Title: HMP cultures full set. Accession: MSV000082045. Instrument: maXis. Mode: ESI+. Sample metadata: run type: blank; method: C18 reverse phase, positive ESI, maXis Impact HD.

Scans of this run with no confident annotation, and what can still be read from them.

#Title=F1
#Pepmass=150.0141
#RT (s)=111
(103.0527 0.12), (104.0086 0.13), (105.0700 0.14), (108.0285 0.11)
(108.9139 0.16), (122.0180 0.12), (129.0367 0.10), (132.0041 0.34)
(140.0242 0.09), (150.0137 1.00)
Mass differences fit H2O to 132.0041, CO to 122.0180, CH2O2 to 104.0086.

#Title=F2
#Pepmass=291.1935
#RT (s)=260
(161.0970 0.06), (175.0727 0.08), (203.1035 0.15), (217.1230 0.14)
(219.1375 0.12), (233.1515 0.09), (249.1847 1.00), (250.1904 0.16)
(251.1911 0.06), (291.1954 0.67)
Composition C18H27O3+; not identified further. A better scan would help confirm this. (p = 0.97).
Possible structures (probability): COC(=O)CC(O)c1cc(C(C)(C)C)c(O)c(C(C)(C)C)c1 as [M+H-H2O]+ 0.07 | 1-(3,5-ditert-butyl-4-hydroxyphenyl)butane-1,3-dione, CC(=O)CC(=O)c1cc(C(C)(C)C)c(O)c(C(C)(C)C)c1 as [M+H]+ 0.04 | not listed 0.89

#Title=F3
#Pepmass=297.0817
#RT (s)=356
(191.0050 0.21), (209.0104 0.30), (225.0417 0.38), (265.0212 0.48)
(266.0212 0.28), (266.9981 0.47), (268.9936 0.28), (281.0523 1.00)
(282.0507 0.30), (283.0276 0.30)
No confident match or formula.

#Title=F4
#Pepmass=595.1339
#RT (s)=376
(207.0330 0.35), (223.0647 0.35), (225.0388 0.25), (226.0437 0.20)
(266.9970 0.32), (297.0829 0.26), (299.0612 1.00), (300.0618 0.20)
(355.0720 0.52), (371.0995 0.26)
Likely siloxane background ion. A better scan would help confirm this. (p = 0.93)

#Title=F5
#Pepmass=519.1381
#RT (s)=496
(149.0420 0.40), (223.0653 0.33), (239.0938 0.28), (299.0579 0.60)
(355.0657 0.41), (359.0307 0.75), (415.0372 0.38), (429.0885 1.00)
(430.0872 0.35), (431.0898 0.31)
Likely siloxane background ion. A better scan would help confirm this. (p = 0.92)

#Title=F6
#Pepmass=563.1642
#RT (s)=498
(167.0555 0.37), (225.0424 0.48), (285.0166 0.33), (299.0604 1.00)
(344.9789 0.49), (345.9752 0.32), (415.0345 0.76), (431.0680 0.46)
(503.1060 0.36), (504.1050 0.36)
Unknown.

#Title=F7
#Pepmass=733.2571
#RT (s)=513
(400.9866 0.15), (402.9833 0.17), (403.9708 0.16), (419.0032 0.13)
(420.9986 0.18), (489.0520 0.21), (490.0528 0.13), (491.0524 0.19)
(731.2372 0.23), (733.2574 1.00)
No annotation.

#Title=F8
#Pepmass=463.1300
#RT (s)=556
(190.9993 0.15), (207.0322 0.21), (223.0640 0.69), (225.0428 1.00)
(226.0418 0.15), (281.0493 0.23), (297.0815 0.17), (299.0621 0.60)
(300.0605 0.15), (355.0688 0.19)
Unassigned.

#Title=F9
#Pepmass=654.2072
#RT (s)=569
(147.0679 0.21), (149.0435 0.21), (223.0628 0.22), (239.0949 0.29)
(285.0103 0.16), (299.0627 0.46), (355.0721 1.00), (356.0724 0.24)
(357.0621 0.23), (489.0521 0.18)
Likely siloxane background ion. A better scan would help confirm this. (p = 0.93)

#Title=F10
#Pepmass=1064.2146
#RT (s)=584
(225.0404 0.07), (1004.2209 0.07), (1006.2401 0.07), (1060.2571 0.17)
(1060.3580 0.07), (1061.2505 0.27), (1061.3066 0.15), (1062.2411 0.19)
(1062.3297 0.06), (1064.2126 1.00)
No confident match or formula.

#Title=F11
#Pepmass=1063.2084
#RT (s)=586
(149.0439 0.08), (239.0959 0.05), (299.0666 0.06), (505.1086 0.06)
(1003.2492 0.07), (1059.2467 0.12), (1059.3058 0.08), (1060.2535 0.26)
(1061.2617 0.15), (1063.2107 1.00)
Best ion formula, uncertain: C48H48KO25+.
